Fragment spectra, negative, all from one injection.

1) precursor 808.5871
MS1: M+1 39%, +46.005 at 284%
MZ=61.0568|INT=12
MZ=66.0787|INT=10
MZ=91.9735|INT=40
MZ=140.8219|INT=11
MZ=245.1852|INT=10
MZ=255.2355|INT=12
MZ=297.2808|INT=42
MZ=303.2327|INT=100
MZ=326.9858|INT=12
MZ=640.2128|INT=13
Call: Likely formula C46H84NO8P ([M-H]-, ion C46H83NO8P-). Class: Glycerophospholipids. Confidence 0.80. Observed at 12.1 min. Energy setting: 27.5.
Peak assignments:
  255.2355: C16H31O2-
  297.2808: C19H37O2-
  303.2327: C20H31O2-

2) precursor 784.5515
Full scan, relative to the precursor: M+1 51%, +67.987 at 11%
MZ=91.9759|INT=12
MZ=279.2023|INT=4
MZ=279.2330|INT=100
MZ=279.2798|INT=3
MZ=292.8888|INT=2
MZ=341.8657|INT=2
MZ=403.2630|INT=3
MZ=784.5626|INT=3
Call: Tentatively CCCCCC=CCC=CCCCCCCCC(=O)OC(COC(=O)CCCCCCCCCCCCCCC)COP(=O)(O)OCCNC(=O)CCC or a related isomer (C43H80NO9P, [M-H]-). Confidence 0.51. Observed at 11.9 min. Energy setting: 27.5.
Chance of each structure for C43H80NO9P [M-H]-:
  CCCCCC=CCC=CCCCCCCCC(=O)OC(COC(=O)CCCCCCCCCCCCCCC)COP(=O)(O)OCCNC(=O)CCC, p=6%
  CCCCCC=CCC=CCCCCCCCC(=O)OC(COC(C)=O)COP(=O)(O)OCCNC(=O)CCCCCCCCCCCCCCCCC, p=6%
  CCCCCC=CCC=CCCCCCCCC(=O)OCC(COP(=O)(O)OCCNC(=O)CCCCCCCCCCCCCCCCC)OC(C)=O, p=4%
  none of these, p=84%
Peak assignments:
  279.2330: C18H31O2-

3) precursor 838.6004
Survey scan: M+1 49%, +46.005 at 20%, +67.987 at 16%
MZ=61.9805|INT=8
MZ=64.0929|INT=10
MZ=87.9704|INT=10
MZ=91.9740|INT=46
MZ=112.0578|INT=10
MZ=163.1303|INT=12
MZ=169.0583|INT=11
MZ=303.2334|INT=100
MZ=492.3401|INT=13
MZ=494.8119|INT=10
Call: Tentative composition C47H85NO9P-. This scan alone may not settle the call. Confidence 0.71. Observed at 12.2 min. Energy setting: 27.5.
Peak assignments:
  303.2334: C20H31O2-
  492.3401: C29H49O4P-•

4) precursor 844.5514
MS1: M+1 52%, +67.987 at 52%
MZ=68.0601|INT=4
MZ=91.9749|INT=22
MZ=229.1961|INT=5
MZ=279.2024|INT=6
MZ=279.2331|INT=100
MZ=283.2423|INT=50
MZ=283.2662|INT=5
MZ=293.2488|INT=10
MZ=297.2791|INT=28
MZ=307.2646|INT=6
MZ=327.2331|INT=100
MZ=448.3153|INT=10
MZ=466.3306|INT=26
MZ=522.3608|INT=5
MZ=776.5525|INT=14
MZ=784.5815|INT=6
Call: A weak lead: PE O-40:6, C45H80NO7P, [M-H+HCOONa]-. Another ion of the same compound would help confirm this. Confidence 0.59. Observed at 12.2 min. Energy setting: 27.5.
Peak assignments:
  283.2662: C18H35O2-
  297.2791: C19H37O2-

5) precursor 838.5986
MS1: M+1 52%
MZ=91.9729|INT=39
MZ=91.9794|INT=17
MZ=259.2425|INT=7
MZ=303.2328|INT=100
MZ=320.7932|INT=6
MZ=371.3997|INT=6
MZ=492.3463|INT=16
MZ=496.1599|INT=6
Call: Likely formula C46H84NO7P ([M+HCOO]-, ion C47H85NO9P-). Confidence 0.71. Observed at 11.8 min. Energy setting: 27.5.
Peak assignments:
  259.2425: C19H31-
  303.2328: C20H31O2-
  492.3463: C25H51NO6P-

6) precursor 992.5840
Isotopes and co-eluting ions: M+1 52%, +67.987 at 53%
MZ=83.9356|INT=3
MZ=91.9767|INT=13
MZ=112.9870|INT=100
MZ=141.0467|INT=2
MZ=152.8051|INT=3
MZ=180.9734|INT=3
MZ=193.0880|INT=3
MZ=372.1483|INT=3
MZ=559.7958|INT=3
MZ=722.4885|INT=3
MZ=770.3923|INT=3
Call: Tentative composition C51H88NNaO14P-. Another ion of the same compound would help confirm this. Confidence 0.70. Observed at 11.7 min. Energy setting: 27.5.
Peak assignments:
  112.9870: C2H2NaO4-

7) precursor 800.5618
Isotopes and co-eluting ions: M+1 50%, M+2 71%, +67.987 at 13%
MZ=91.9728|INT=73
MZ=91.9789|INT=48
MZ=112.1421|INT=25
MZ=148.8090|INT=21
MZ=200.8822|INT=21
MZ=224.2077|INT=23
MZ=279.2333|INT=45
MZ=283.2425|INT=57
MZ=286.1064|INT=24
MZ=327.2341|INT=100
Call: Likely the lipid PE O-42:8 (C47H80NO7P, [M-H]-). This scan alone may not settle the call. Confidence 0.71. Observed at 11.8 min. Energy setting: 27.5.
Peak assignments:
  279.2333: C18H31O2-
  283.2425: C21H31-
  286.1064: C9H21NO7P-
  327.2341: C22H31O2-

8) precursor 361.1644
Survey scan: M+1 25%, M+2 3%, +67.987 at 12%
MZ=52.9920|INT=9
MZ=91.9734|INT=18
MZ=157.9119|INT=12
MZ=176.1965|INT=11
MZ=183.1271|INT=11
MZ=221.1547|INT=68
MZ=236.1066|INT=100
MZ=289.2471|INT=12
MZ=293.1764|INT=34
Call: Ranked ion formulas (unconfirmed): C20H25O6- (54% of fragment height). If right, neutral C20H26O6, [M-H]-. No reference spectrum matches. Observed at 12.2 min. Energy setting: 27.5.

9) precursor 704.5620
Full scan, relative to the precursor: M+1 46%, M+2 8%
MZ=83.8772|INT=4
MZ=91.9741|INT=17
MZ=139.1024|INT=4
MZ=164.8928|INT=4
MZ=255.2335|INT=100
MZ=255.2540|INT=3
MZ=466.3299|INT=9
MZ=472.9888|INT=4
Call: Likely formula C39H80NO7P ([M-H]-, ion C39H79NO7P-). This scan alone may not settle the call. Confidence 0.91. Observed at 11.9 min. Energy setting: 27.5.
Peak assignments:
  255.2335: C16H31O2-
  466.3299: C23H49NO6P-

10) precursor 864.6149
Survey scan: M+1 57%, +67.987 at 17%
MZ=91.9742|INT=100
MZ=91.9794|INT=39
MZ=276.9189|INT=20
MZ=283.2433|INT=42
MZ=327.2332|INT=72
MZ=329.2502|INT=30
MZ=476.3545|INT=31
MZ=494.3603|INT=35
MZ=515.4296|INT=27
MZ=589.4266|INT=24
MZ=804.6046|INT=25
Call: Tentative composition C49H87NO9P-. Confidence 0.65. Observed at 12.1 min. Energy setting: 27.5.
Peak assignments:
  283.2433: C21H31-
  329.2502: C22H33O2-
  476.3545: C25H51NO5P-
  494.3603: C25H53NO6P-
  589.4266: C32H62O7P-

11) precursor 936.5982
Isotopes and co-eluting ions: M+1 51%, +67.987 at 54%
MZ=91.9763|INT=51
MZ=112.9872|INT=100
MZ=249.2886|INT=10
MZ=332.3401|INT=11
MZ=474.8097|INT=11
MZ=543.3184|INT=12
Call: The ion is C49H88NNaO12P-. Another ion of the same compound would help confirm this. Observed at 12.0 min. Energy setting: 27.5.

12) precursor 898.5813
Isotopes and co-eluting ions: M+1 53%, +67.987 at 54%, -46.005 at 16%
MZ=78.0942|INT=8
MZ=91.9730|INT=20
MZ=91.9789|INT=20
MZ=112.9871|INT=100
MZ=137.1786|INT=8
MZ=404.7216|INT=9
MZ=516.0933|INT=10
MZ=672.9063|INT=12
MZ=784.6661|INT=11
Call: Tentative composition C46H86NNaO12P-. Another ion of the same compound would help confirm this. Confidence 0.54. Observed at 11.9 min. Energy setting: 27.5.
Peak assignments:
  112.9871: C2H2NaO4-

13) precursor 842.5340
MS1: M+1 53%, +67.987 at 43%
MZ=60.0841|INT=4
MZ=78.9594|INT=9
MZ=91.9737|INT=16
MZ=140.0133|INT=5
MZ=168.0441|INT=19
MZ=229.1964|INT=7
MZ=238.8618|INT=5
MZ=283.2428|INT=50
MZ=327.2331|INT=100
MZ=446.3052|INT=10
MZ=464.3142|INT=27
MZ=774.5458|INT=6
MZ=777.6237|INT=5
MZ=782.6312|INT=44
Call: Likely the lipid PE O-40:7 (C45H78NO7P, [M-H+HCOONa]-). Another ion of the same compound would help confirm this. Confidence 0.83. Observed at 11.9 min. Energy setting: 27.5.
Peak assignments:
  78.9594: O3P-
  229.1964: C17H25-

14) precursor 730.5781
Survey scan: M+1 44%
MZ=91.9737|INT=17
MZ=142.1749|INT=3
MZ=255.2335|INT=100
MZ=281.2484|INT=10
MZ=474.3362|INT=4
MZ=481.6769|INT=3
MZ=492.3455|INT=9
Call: Likely formula C41H82NO7P ([M-H]-, ion C41H81NO7P-). Class: Glycerophospholipids. Confidence 0.92. Observed at 12.0 min. Energy setting: 27.5.
Peak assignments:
  255.2335: C16H31O2-
  281.2484: C18H33O2-
  492.3455: C25H51NO6P-

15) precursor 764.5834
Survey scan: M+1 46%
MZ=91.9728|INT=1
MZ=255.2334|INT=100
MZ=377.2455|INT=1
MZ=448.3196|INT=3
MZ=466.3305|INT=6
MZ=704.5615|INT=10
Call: Likely formula C40H82NO7P ([M+HCOO]-, ion C41H83NO9P-). Confidence 0.98. Observed at 12.0 min. Energy setting: 27.5.
Peak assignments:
  255.2334: C16H31O2-
  466.3305: C23H49NO6P-
  704.5615: C39H79NO7P- (loss of C2H4O2)

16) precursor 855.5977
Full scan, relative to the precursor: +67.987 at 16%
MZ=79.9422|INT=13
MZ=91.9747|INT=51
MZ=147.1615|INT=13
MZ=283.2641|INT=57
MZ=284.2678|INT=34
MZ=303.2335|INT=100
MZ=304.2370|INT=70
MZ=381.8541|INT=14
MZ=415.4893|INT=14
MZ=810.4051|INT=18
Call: Likely the lipid PC 38:4 (C46H84NO8P, [M+HCOO]-). The selected precursor is its M+1 isotope peak. Confidence 0.74. Observed at 11.9 min. Energy setting: 27.5.

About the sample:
Source: Mus musculus
Mass spectrometer: Thermo Q Exactive Orbitrap
This injection: material: blood plasma; medium: control diet; treatment: dimethyl fumarate; diet: ctrl; sample source: Plasma; chromatography: Reversed phase; Thermo Acclaim C30 (150 x 2.1mm,3um)
Dataset: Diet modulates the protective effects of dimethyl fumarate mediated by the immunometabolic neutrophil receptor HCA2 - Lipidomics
